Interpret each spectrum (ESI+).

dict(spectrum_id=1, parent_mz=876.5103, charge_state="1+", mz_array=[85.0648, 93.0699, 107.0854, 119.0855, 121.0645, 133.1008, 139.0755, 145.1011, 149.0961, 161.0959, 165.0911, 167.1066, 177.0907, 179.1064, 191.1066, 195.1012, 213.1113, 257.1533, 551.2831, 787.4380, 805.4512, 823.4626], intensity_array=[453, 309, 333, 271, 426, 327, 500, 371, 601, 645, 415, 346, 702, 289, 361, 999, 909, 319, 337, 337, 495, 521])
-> Tentatively CC1=CC(C)CC2(C)CCC(O2)C23CCC(C)(CC(O2)C2OC(C)(CC2=O)C2OC4(CCCC(O4)C(C)C(=O)OC4CC(C5(O)OCCC(C)C5O)OC4C=C1)CCC2O)O3 or a related isomer (C47H70O14, [M+NH4]+). (p = 0.51). Retention 10.2 min.
Peak assignments: m/z 85.0648 C5H9O+; m/z 93.0699 C7H9+; m/z 107.0854 C8H11+; m/z 119.0855 C9H11+; m/z 121.0645 C8H9O+; m/z 139.0755 C8H11O2+; m/z 149.0961 C10H13O+; m/z 161.0959 C11H13O+; m/z 165.0911 C10H13O2+; m/z 167.1066 C10H15O2+; m/z 177.0907 C11H13O2+; m/z 179.1064 C11H15O2+; m/z 191.1066 C12H15O2+; m/z 195.1012 C11H15O3+; m/z 213.1113 C11H17O4+; m/z 257.1533 C17H21O2+; m/z 551.2831 C29H43O10+; m/z 787.4380 C47H63O10+ (loss of H11NO4); m/z 805.4512 C47H65O11+ (loss of H9NO3); m/z 823.4626 C47H67O12+ (loss of 2 H2O + NH3)

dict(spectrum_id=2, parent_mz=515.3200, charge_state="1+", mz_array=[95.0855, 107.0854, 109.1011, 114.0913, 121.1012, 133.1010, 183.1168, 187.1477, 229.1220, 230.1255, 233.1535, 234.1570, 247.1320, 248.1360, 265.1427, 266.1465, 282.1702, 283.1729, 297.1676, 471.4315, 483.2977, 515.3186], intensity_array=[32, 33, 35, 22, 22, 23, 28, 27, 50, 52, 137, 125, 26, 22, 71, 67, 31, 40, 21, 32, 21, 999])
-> Best ion formula, uncertain: C27H47O9+. This ion alone may not settle the call. (p = 0.80). Retention 10.3 min.
Peak assignments: m/z 95.0855 C7H11+; m/z 107.0854 C8H11+; m/z 109.1011 C8H13+; m/z 183.1168 C14H15+; m/z 187.1477 C14H19+; m/z 229.1220 C15H17O2+; m/z 233.1535 C15H21O2+; m/z 247.1320 C15H19O3+; m/z 265.1427 C15H21O4+; m/z 515.3186 C27H47O9+ precursor

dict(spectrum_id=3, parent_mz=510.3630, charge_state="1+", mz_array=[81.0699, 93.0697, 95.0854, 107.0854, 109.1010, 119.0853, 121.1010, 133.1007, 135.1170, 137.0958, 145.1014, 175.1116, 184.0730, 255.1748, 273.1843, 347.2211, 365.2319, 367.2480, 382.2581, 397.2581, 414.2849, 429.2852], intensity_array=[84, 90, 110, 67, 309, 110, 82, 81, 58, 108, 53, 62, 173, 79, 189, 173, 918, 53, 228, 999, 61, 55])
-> Fragments with one fitting formula: 137.0958 C9H13O+, 135.1170 C10H15+, 119.0853 C9H11+, 109.1010 C8H13+, 107.0854 C8H11+, 95.0854 C7H11+, 93.0697 C7H9+, 81.0699 C6H9+. Ranked ion formulas (unconfirmed): C25H52NO9+ 0.24. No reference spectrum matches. Retention 10.3 min.

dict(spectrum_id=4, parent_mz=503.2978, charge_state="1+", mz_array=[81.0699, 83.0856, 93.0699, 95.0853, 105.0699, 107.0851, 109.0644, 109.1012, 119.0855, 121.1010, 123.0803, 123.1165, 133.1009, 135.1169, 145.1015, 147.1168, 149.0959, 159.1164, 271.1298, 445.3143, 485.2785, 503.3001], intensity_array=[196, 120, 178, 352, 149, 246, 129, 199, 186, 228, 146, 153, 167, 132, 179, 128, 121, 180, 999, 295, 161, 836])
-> Likely formula C27H44O7 ([M+Na]+, ion C27H44NaO7+). (p = 0.70). Retention 10.3 min.
Peak assignments: m/z 81.0699 C6H9+; m/z 83.0856 C6H11+; m/z 93.0699 C7H9+; m/z 95.0853 C7H11+; m/z 105.0699 C8H9+; m/z 107.0851 C8H11+; m/z 109.0644 C7H9O+; m/z 109.1012 C8H13+; m/z 119.0855 C9H11+; m/z 123.0803 C8H11O+; m/z 123.1165 C9H15+; m/z 135.1169 C10H15+; m/z 147.1168 C11H15+; m/z 149.0959 C10H13O+; m/z 271.1298 C15H20NaO3+; m/z 503.3001 C27H44NaO7+ precursor

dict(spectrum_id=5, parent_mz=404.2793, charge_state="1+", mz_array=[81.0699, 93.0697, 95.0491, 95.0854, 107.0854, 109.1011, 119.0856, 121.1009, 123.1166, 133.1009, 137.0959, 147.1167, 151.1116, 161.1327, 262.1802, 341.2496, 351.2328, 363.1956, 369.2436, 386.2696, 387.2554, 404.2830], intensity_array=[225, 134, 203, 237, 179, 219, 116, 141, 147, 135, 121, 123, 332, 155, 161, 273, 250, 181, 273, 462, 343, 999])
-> Neutral losses: H2O to 386.2696. Fragments with one fitting formula: 151.1116 C10H15O+, 147.1167 C11H15+, 137.0959 C9H13O+, 123.1166 C9H15+, 119.0856 C9H11+, 109.1011 C8H13+, 107.0854 C8H11+, 95.0854 C7H11+, 95.0491 C6H7O+, 93.0697 C7H9+, 81.0699 C6H9+. No confident formula. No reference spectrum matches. Retention 10.3 min.

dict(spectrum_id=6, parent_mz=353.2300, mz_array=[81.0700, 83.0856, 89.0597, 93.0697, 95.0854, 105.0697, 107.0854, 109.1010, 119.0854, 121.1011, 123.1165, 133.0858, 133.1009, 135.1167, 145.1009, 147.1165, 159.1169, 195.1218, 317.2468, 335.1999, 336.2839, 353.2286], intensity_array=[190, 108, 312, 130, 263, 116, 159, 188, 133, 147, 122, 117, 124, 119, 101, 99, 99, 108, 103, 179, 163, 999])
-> Likely formula C18H34O5 ([M+Na]+, ion C18H34NaO5+). This ion alone may not settle the call. (p = 0.73). Retention 10.3 min.
Peak assignments: m/z 81.0700 C6H9+; m/z 83.0856 C6H11+; m/z 93.0697 C7H9+; m/z 95.0854 C7H11+; m/z 105.0697 C8H9+; m/z 107.0854 C8H11+; m/z 109.1010 C8H13+; m/z 119.0854 C9H11+; m/z 123.1165 C9H15+; m/z 135.1167 C10H15+; m/z 147.1165 C11H15+; m/z 195.1218 C8H19O5+; m/z 353.2286 C18H34NaO5+ precursor

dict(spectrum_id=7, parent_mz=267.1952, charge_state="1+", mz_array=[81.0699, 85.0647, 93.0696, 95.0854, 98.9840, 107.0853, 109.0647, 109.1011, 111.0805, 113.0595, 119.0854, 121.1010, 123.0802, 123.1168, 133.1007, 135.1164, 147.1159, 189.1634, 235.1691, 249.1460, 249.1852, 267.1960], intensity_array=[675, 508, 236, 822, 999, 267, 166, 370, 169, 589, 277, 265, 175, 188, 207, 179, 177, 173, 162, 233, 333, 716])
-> Ion formula C16H27O3+; adduct and structure open. (p = 1.00). Retention 10.3 min.
Peak assignments: m/z 81.0699 C6H9+; m/z 85.0647 C5H9O+; m/z 93.0696 C7H9+; m/z 95.0854 C7H11+; m/z 107.0853 C8H11+; m/z 109.0647 C7H9O+; m/z 109.1011 C8H13+; m/z 111.0805 C7H11O+; m/z 113.0595 C6H9O2+; m/z 119.0854 C9H11+; m/z 123.0802 C8H11O+; m/z 123.1168 C9H15+; m/z 135.1164 C10H15+; m/z 147.1159 C11H15+; m/z 189.1634 C14H21+ (loss of C2H6O3); m/z 235.1691 C15H23O2+ (loss of CH4O); m/z 249.1852 C16H25O2+ (loss of H2O); m/z 267.1960 C16H27O3+ precursor

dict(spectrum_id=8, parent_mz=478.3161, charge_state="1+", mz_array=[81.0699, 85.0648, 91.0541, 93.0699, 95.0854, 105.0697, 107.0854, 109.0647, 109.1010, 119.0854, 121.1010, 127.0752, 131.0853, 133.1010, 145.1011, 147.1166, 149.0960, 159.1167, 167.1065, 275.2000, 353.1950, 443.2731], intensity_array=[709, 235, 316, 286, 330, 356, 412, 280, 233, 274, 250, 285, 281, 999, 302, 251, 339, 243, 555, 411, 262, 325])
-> Likely formula C27H40O6 ([M+NH4]+, ion C27H44NO6+). (p = 0.87). Retention 10.4 min.
Peak assignments: m/z 81.0699 C6H9+; m/z 85.0648 C5H9O+; m/z 91.0541 C7H7+; m/z 93.0699 C7H9+; m/z 95.0854 C7H11+; m/z 105.0697 C8H9+; m/z 107.0854 C8H11+; m/z 109.0647 C7H9O+; m/z 109.1010 C8H13+; m/z 119.0854 C9H11+; m/z 127.0752 C7H11O2+; m/z 131.0853 C10H11+; m/z 147.1166 C11H15+; m/z 149.0960 C10H13O+; m/z 167.1065 C10H15O2+; m/z 275.2000 C18H27O2+; m/z 353.1950 C19H29O6+

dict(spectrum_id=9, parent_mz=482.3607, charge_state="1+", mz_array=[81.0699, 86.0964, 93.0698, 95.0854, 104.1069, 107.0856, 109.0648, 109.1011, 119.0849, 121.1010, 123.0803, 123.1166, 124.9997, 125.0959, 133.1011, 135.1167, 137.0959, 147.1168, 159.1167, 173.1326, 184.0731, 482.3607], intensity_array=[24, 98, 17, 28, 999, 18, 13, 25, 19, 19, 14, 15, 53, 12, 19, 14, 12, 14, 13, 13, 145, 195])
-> Probably LPC O-16:0, C24H52NO6P, as [M+H]+. (p = 0.82). Retention 10.4 min.
Peak assignments: m/z 86.0964 C5H12N+; m/z 104.1069 C5H14NO+; m/z 124.9997 C2H6O4P+; m/z 184.0731 C5H15NO4P+; m/z 482.3607 C24H53NO6P+ precursor

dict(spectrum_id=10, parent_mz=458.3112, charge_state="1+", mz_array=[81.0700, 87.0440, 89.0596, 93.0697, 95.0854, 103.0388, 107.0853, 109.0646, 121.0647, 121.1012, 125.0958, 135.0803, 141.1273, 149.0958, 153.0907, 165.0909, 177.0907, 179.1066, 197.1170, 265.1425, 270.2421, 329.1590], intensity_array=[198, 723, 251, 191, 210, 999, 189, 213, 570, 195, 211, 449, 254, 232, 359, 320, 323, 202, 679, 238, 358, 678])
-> Best ion formula, uncertain: C24H44NO7+. (p = 0.72). Retention 10.4 min.
Peak assignments: m/z 81.0700 C6H9+; m/z 87.0440 C4H7O2+; m/z 93.0697 C7H9+; m/z 95.0854 C7H11+; m/z 103.0388 C4H7O3+; m/z 107.0853 C8H11+; m/z 109.0646 C7H9O+; m/z 121.0647 C8H9O+; m/z 125.0958 C8H13O+; m/z 135.0803 C9H11O+; m/z 141.1273 C9H17O+; m/z 149.0958 C10H13O+; m/z 153.0907 C9H13O2+; m/z 165.0909 C10H13O2+; m/z 177.0907 C11H13O2+; m/z 179.1066 C11H15O2+; m/z 197.1170 C11H17O3+; m/z 270.2421 C16H32NO2+; m/z 329.1590 C16H25O7+

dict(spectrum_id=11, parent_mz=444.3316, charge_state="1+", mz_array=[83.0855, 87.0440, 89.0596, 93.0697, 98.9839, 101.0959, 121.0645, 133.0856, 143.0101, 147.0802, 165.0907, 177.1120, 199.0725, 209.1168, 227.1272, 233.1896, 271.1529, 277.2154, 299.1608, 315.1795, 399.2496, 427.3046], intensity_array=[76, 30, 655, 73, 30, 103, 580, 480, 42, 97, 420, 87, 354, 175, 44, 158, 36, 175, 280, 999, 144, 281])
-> Tentatively CC(C)(C)CC(C)(C)c1ccc(OCCOCCOCCOCCOCCO)cc1 or a related isomer (C24H42O6, [M+NH4]+). Likely class: Benzene and substituted derivatives. (p = 0.52). Retention 10.4 min.
Peak assignments: m/z 83.0855 C6H11+; m/z 93.0697 C7H9+; m/z 101.0959 C6H13O+; m/z 121.0645 C8H9O+; m/z 147.0802 C10H11O+; m/z 165.0907 C10H13O2+; m/z 209.1168 C12H17O3+; m/z 227.1272 C12H19O4+; m/z 233.1896 C16H25O+; m/z 315.1795 C16H27O6+; m/z 427.3046 C24H43O6+ (loss of NH3)
Structure candidates for C24H42O6 [M+NH4]+, most likely first: 0.35 CC(C)(C)CC(C)(C)c1ccc(OCCOCCOCCOCCOCCO)cc1; 0.65 none of these

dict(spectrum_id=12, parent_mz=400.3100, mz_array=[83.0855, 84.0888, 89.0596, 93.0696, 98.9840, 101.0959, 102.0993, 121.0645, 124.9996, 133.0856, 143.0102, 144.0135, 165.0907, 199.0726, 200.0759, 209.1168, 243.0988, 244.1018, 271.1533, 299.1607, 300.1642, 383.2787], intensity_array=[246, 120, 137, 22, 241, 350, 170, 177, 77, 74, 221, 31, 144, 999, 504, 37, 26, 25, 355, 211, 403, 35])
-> Fragments with one fitting formula: 165.0907 C10H13O2+, 121.0645 C8H9O+, 101.0959 C6H13O+, 89.0596 C4H9O2+, 83.0855 C6H11+. No confident formula. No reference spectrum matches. Retention 10.4 min.

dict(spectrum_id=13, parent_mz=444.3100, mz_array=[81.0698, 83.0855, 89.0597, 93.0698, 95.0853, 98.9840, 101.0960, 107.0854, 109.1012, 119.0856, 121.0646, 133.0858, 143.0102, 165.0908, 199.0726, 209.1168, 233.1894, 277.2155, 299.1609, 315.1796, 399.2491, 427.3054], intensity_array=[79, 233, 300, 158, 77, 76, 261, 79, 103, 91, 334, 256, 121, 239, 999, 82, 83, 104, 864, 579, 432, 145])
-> Fragments with one fitting formula: 165.0908 C10H13O2+, 121.0646 C8H9O+, 119.0856 C9H11+, 109.1012 C8H13+, 107.0854 C8H11+, 101.0960 C6H13O+, 95.0853 C7H11+, 93.0698 C7H9+, 89.0597 C4H9O2+, 83.0855 C6H11+, 81.0698 C6H9+. Possible markers: 89.0597 (polyethylene glycol unit). No confident formula. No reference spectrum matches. Retention 10.4 min.

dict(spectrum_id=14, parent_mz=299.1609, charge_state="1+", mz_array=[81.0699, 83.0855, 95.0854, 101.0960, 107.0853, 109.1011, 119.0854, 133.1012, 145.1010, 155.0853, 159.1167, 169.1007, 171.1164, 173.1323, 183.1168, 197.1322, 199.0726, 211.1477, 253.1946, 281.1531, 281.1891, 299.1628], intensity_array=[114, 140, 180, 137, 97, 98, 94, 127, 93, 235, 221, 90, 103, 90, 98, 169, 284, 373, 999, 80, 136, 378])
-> Best ion formula, uncertain: C17H24NaO3+. This ion alone may not settle the call. (p = 0.71). Retention 10.4 min.
Peak assignments: m/z 81.0699 C6H9+; m/z 83.0855 C6H11+; m/z 95.0854 C7H11+; m/z 101.0960 C6H13O+; m/z 107.0853 C8H11+; m/z 109.1011 C8H13+; m/z 119.0854 C9H11+; m/z 155.0853 C12H11+; m/z 169.1007 C13H13+; m/z 171.1164 C13H15+; m/z 173.1323 C13H17+; m/z 183.1168 C14H15+; m/z 197.1322 C15H17+; m/z 199.0726 C11H12NaO2+; m/z 211.1477 C16H19+ (loss of CH5NaO3); m/z 299.1628 C17H24NaO3+ precursor

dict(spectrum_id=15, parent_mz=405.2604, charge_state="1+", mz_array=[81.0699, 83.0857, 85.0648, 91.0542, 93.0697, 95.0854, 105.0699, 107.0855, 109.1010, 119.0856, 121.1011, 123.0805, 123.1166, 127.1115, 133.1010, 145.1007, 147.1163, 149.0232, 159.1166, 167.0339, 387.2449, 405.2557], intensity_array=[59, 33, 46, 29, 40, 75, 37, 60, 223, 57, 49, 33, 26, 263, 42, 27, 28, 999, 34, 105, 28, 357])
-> Likely formula C22H38O5 ([M+Na]+, ion C22H38NaO5+). A better scan would help confirm this. (p = 0.89). Retention 10.4 min.
Peak assignments: m/z 81.0699 C6H9+; m/z 85.0648 C5H9O+; m/z 95.0854 C7H11+; m/z 107.0855 C8H11+; m/z 109.1010 C8H13+; m/z 119.0856 C9H11+; m/z 127.1115 C8H15O+; m/z 149.0232 C8H5O3+; m/z 167.0339 C8H7O4+; m/z 405.2557 C22H38NaO5+ precursor

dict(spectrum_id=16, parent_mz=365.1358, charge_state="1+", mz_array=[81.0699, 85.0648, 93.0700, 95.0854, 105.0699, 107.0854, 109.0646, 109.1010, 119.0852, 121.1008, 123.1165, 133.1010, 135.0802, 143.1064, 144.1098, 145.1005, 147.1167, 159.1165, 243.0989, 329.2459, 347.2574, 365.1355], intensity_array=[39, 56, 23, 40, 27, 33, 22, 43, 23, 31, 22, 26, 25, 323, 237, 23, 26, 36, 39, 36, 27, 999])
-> Likely formula C20H22O5 ([M+Na]+, ion C20H22NaO5+). (p = 0.87). Retention 10.4 min.
Peak assignments: m/z 81.0699 C6H9+; m/z 85.0648 C5H9O+; m/z 93.0700 C7H9+; m/z 95.0854 C7H11+; m/z 105.0699 C8H9+; m/z 107.0854 C8H11+; m/z 109.0646 C7H9O+; m/z 109.1010 C8H13+; m/z 119.0852 C9H11+; m/z 123.1165 C9H15+; m/z 135.0802 C9H11O+; m/z 143.1064 C8H15O2+; m/z 147.1167 C11H15+; m/z 243.0989 C13H16NaO3+; m/z 365.1355 C20H22NaO5+ precursor

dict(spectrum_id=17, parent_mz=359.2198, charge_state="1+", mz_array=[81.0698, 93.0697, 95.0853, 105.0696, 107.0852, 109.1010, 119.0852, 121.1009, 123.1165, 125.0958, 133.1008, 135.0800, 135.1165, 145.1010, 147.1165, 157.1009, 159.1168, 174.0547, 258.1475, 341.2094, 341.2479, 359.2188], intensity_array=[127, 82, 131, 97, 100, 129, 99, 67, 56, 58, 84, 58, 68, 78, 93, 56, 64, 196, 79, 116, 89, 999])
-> Best ion formula, uncertain: C20H32NaO4+. A better scan would help confirm this. (p = 0.69). Retention 10.5 min.
Peak assignments: m/z 81.0698 C6H9+; m/z 93.0697 C7H9+; m/z 95.0853 C7H11+; m/z 105.0696 C8H9+; m/z 107.0852 C8H11+; m/z 109.1010 C8H13+; m/z 119.0852 C9H11+; m/z 123.1165 C9H15+; m/z 125.0958 C8H13O+; m/z 135.0800 C9H11O+; m/z 135.1165 C10H15+; m/z 147.1165 C11H15+; m/z 157.1009 C12H13+; m/z 359.2188 C20H32NaO4+ precursor

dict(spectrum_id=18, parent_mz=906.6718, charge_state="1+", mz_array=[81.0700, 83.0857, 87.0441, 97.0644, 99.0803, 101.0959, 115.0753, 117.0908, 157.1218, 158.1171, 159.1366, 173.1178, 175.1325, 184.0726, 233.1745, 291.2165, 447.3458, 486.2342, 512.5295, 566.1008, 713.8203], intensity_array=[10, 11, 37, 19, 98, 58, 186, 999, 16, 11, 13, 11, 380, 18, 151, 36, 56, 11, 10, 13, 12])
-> [M+NH4]+ of C45H92O16, probably CC(O)COC(C)COC(C)COC(C)COC(C)COC(C)COC(C)COC(C)COC(C)COC(C)COC(C)COC(C)COC(C)COC(C)COC(C)CO. (p = 0.77). Retention 10.5 min.
Peak assignments: m/z 99.0803 C6H11O+; m/z 101.0959 C6H13O+; m/z 115.0753 C6H11O2+; m/z 117.0908 C6H13O2+; m/z 175.1325 C9H19O3+; m/z 233.1745 C12H25O4+; m/z 447.3458 C28H47O4+
Structure candidates for C45H92O16 [M+NH4]+, most likely first: 0.77 CC(O)COC(C)COC(C)COC(C)COC(C)COC(C)COC(C)COC(C)COC(C)COC(C)COC(C)COC(C)COC(C)COC(C)COC(C)CO; 0.23 none of these

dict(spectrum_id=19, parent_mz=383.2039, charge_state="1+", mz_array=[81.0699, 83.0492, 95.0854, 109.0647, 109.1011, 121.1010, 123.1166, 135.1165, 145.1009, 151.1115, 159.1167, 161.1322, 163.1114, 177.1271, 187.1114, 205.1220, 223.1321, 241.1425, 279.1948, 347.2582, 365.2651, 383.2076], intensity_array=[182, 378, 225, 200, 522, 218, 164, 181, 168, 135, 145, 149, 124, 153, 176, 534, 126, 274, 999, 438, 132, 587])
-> Fragments with one fitting formula: 163.1114 C11H15O+, 161.1322 C12H17+, 151.1115 C10H15O+, 135.1165 C10H15+, 123.1166 C9H15+, 109.1011 C8H13+, 109.0647 C7H9O+, 95.0854 C7H11+, 83.0492 C5H7O+, 81.0699 C6H9+. Ranked ion formulas (unconfirmed): C18H32NaO7+ 0.10. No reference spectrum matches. Retention 10.5 min.

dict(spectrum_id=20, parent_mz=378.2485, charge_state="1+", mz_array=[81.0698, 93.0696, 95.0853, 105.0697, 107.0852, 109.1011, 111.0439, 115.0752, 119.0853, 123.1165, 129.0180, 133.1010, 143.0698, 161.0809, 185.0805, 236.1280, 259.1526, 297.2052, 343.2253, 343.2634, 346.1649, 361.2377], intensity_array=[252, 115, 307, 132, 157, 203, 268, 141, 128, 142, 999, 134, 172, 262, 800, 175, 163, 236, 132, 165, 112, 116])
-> [M+NH4]+ of C18H32O7; best candidate, uncertain: Tributyl citrate, CCCCOC(=O)CC(O)(CC(=O)OCCCC)C(=O)OCCCC. Likely class: Carboxylic acids and derivatives. A better scan would help confirm this. (p = 0.53). Retention 10.6 min.
Peak assignments: m/z 81.0698 C6H9+; m/z 93.0696 C7H9+; m/z 95.0853 C7H11+; m/z 105.0697 C8H9+; m/z 107.0852 C8H11+; m/z 109.1011 C8H13+; m/z 111.0439 C6H7O2+; m/z 115.0752 C6H11O2+; m/z 119.0853 C9H11+; m/z 123.1165 C9H15+; m/z 129.0180 C5H5O4+; m/z 143.0698 C7H11O3+; m/z 161.0809 C7H13O4+; m/z 185.0805 C9H13O4+; m/z 259.1526 C13H23O5+; m/z 297.2052 C17H29O4+ (loss of CH7NO3)
Structure candidates for C18H32O7 [M+NH4]+, most likely first: 0.53 Tributyl citrate, CCCCOC(=O)CC(O)(CC(=O)OCCCC)C(=O)OCCCC; 0.08 tris(2-methylpropyl) 2-hydroxypropane-1,2,3-tricarboxylate, CC(C)COC(=O)CC(O)(CC(=O)OCC(C)C)C(=O)OCC(C)C; 0.03 CCCCOC(=O)CC(O)(CC(=O)OCC(C)C)C(=O)OCC(C)C; 0.36 none of these

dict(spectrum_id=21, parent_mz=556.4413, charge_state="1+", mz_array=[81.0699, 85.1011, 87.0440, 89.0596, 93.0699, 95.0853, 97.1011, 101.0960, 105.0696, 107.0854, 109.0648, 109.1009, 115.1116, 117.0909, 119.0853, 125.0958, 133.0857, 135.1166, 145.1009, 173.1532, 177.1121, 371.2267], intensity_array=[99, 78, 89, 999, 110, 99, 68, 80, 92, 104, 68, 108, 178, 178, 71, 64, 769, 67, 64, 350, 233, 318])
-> Likely formula C28H58O9 ([M+NH4]+, ion C28H62NO9+). A better scan would help confirm this. (p = 0.84). Retention 10.6 min.
Peak assignments: m/z 81.0699 C6H9+; m/z 85.1011 C6H13+; m/z 87.0440 C4H7O2+; m/z 89.0596 C4H9O2+; m/z 93.0699 C7H9+; m/z 95.0853 C7H11+; m/z 97.1011 C7H13+; m/z 101.0960 C6H13O+; m/z 105.0696 C8H9+; m/z 107.0854 C8H11+; m/z 109.0648 C7H9O+; m/z 109.1009 C8H13+; m/z 115.1116 C7H15O+; m/z 117.0909 C6H13O2+; m/z 119.0853 C9H11+; m/z 125.0958 C8H13O+; m/z 135.1166 C10H15+; m/z 173.1532 C10H21O2+; m/z 177.1121 C8H17O4+; m/z 371.2267 C16H35O9+
Structure candidates for C28H58O9 [M+NH4]+, most likely first: 0.40 Octaethylene glycol monododecyl ether, CCCCCCCCCCCCOCCOCCOCCOCCOCCOCCOCCOCCO; 0.60 none of these

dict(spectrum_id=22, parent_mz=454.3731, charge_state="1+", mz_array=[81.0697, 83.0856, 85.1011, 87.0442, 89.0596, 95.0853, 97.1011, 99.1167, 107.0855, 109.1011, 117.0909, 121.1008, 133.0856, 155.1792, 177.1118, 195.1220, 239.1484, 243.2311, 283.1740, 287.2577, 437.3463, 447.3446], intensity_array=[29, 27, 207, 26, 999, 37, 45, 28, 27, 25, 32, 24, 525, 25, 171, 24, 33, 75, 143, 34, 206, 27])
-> Tentatively CCCCCCCCCCCOCCOCCOCCOCCOCCOCCO or a related isomer (C23H48O7, [M+NH4]+). Likely class: Organooxygen compounds. (p = 0.66). Retention 10.6 min.
Peak assignments: m/z 85.1011 C6H13+; m/z 89.0596 C4H9O2+; m/z 97.1011 C7H13+; m/z 177.1118 C8H17O4+; m/z 243.2311 C15H31O2+; m/z 283.1740 C12H27O7+; m/z 437.3463 C23H49O7+ (loss of NH3)
Structure candidates for C23H48O7 [M+NH4]+, most likely first: 0.66 CCCCCCCCCCCOCCOCCOCCOCCOCCOCCO; 0.34 none of these
